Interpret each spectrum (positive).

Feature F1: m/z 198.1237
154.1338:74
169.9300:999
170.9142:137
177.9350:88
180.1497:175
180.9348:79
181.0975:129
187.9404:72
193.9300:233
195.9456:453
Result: Tentative composition C9H16N3O2+. Much of the strong signal is not assigned to this ion. Eluted at 15.9 min.

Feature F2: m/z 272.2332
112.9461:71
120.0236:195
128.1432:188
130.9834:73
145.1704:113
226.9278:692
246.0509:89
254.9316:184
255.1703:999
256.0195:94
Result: Reads as inorganic or metal-containing ion. This scan alone may not settle the call. Estimated probability 0.53. Eluted at 16.0 min.

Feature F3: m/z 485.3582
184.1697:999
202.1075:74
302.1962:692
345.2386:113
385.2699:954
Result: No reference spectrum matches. Formula candidates: C26H49N2O6+ 0.46. Eluted at 16.1 min.

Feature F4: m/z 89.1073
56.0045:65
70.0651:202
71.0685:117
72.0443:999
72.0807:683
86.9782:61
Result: Tentative composition C4H13N2+. Much of the strong signal is not assigned to this ion. Eluted at 16.2 min.

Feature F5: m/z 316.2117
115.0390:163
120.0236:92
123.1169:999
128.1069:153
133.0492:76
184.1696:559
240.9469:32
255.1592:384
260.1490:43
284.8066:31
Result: [M+H]+ of C16H29NO5; a weak lead is COC(=O)CCC(=O)OCCN1C(C)(C)CC(O)CC1(C)C or something close to it. Likely class: Fatty Acyls. Estimated probability 0.50. Eluted at 16.2 min.
Peak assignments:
- 115.0390 C5H7O3+
- 123.1169 C9H15+ (C7H15NO5 lost)
- 128.1069 C7H14NO+ (C9H16O4 lost)
- 133.0492 C5H9O4+ (C11H21NO lost)
- 184.1696 C11H22NO+ (C5H8O4 lost)
- 255.1592 C14H23O4+ (C2H7NO lost)
- 260.1490 C12H22NO5+ (C4H8 lost)
Possible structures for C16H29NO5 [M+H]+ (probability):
- COC(=O)CCC(=O)OCCN1C(C)(C)CC(O)CC1(C)C 0.26
- C=C(CC(=O)OC)OOCCN1C(C)(C)CC(O)CC1(C)C 0.12
- COC(=O)CCC(=O)OCCN1C(C)(C)CCC(O)C1(C)C 0.04
- not listed 0.58

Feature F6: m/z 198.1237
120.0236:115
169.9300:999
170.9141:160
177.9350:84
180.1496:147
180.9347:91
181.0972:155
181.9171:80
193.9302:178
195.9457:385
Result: Tentative composition C9H16N3O2+. Much of the strong signal is not assigned to this ion. Eluted at 16.5 min.

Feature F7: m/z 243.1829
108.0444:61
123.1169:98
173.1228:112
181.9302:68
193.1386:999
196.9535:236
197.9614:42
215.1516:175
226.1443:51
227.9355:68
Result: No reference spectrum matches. Formula: undetermined. Mass differences fit C2H4 to 215.1516. Fragments with one fitting formula: 123.1169 C9H15+. Eluted at 16.6 min.

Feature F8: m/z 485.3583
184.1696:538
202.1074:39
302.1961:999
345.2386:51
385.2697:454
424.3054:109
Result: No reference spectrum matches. Formula candidates: C26H49N2O6+ 0.45. Eluted at 16.7 min.

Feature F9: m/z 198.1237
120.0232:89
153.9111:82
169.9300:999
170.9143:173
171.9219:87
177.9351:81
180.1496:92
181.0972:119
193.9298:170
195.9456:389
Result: Tentative composition C9H16N3O2+. Much of the strong signal is not assigned to this ion. Eluted at 17.1 min.

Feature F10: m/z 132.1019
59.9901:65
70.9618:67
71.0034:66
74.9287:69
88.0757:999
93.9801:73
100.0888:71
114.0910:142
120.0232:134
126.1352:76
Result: Tentative composition C6H14NO2+. The call may need more than this one scan. Estimated probability 0.84. Eluted at 17.1 min.
Peak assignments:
- 88.0757 C4H10NO+ (C2H4O lost)
- 114.0910 C6H12NO+ (H2O lost)
Possible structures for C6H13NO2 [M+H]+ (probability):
- 4-(2-Hydroxyethyl)morpholine, OCCN1CCOCC1 0.30
- not listed 0.70

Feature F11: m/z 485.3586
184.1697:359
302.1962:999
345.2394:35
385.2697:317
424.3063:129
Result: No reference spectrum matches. Formula candidates: C26H49N2O6+ 0.38. Eluted at 17.3 min.

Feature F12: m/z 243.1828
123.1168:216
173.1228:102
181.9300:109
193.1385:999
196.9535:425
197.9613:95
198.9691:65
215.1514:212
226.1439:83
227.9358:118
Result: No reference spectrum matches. Formula: undetermined. Mass differences fit C2H4 to 215.1514. Fragments with one fitting formula: 123.1168 C9H15+. Eluted at 17.4 min.

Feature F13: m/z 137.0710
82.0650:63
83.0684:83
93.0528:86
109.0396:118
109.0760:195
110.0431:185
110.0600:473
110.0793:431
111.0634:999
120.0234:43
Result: Tentative composition C7H9N2O+. Much of the strong signal is not assigned to this ion. Eluted at 17.4 min.

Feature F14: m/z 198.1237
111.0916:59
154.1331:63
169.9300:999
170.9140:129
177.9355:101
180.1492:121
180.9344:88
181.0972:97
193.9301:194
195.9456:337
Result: Tentative composition C9H16N3O2+. Much of the strong signal is not assigned to this ion. Eluted at 17.7 min.

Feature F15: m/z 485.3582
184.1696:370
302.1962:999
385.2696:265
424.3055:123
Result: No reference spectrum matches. Formula candidates: C26H49N2O6+ 0.38. Eluted at 17.9 min.

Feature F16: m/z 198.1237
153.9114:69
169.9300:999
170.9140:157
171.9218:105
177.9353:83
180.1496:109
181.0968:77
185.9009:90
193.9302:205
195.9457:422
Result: Tentative composition C9H16N3O2+. Much of the strong signal is not assigned to this ion. Eluted at 18.2 min.

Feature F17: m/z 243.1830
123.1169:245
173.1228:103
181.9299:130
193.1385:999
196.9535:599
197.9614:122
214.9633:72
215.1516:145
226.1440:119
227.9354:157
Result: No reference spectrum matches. Formula: undetermined. Mass differences fit C2H4 to 215.1516. Fragments with one fitting formula: 123.1169 C9H15+. Eluted at 18.3 min.

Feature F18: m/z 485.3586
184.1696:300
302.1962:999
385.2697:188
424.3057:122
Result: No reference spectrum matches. Formula candidates: C26H49N2O6+ 0.42. Eluted at 18.7 min.

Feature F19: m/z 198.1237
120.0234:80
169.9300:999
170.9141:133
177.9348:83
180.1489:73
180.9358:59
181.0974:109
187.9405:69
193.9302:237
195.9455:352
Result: Tentative composition C9H16N3O2+. Much of the strong signal is not assigned to this ion. Eluted at 18.8 min.

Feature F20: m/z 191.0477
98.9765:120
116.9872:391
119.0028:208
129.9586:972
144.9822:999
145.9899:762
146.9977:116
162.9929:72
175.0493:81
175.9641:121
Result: Reads as metal adduct ion. Estimated probability 0.59. Eluted at 18.9 min.

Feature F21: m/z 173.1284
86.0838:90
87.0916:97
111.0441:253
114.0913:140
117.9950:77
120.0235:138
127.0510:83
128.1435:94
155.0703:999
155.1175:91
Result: Tentative composition C8H17N2O2+. The call may need more than this one scan. Much of the strong signal is not assigned to this ion. Eluted at 19.2 min.

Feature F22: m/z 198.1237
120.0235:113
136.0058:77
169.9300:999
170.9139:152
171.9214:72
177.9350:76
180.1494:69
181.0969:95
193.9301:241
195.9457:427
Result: Tentative composition C9H16N3O2+. Much of the strong signal is not assigned to this ion. Eluted at 19.3 min.

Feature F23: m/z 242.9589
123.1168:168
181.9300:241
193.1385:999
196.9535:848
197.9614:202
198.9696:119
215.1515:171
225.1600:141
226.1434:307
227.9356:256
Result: Reads as iron adduct ion (FeC7H7O6+). Estimated probability 0.52. Eluted at 19.4 min.

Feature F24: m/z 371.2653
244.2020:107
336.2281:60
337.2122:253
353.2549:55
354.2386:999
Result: [M+H]+ of C18H34N4O4; a weak lead is N'-[6-[(6-amino-6-oxohexanoyl)amino]hexyl]hexanediamide, NC(=O)CCCCC(=O)NCCCCCCNC(=O)CCCCC(N)=O or something close to it. Estimated probability 0.50. Eluted at 19.7 min.
Peak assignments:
- 244.2020 C12H26N3O2+ (C6H9NO2 lost)
- 336.2281 C18H30N3O3+ (H2O + NH3 lost)
- 353.2549 C18H33N4O3+ (H2O lost)
- 354.2386 C18H32N3O4+ (NH3 lost)
Possible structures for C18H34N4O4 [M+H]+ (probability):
- N'-[6-[(6-amino-6-oxohexanoyl)amino]hexyl]hexanediamide, NC(=O)CCCCC(=O)NCCCCCCNC(=O)CCCCC(N)=O 0.23
- not listed 0.77

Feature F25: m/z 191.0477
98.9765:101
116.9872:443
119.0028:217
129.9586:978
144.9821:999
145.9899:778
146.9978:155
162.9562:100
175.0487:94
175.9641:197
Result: Reads as metal adduct ion. Estimated probability 0.59. Eluted at 19.8 min.

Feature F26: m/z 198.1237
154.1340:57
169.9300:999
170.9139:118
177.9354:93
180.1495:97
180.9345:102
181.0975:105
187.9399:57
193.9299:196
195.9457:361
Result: Tentative composition C9H16N3O2+. Much of the strong signal is not assigned to this ion. Eluted at 19.9 min.

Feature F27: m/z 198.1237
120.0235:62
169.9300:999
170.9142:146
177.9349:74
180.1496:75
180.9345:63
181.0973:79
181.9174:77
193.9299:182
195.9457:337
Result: Tentative composition C9H16N3O2+. Much of the strong signal is not assigned to this ion. Eluted at 20.5 min.

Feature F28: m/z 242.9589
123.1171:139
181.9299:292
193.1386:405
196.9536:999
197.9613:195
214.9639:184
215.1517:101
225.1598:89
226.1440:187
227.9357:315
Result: Reads as iron adduct ion (FeC7H7O6+). Estimated probability 0.52. Eluted at 21.1 min.

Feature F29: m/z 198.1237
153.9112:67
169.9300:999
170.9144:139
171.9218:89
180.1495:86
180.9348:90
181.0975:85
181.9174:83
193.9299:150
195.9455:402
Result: Tentative composition C9H16N3O2+. Much of the strong signal is not assigned to this ion. Eluted at 21.1 min.

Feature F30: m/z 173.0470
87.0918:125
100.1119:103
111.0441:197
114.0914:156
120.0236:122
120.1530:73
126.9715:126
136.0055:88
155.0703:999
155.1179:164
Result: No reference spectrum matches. Formula: undetermined. Eluted at 21.2 min.

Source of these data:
Source given for the study: environmental samples
Instrument: LTQ Orbitrap Velos Pro
Microcosm type: abiotic
Time: day 21
Setting: Alex Branch stream
Health: hydraulic fracturing impacted
Treatment: DBNPA biocide
Material: stream water
Data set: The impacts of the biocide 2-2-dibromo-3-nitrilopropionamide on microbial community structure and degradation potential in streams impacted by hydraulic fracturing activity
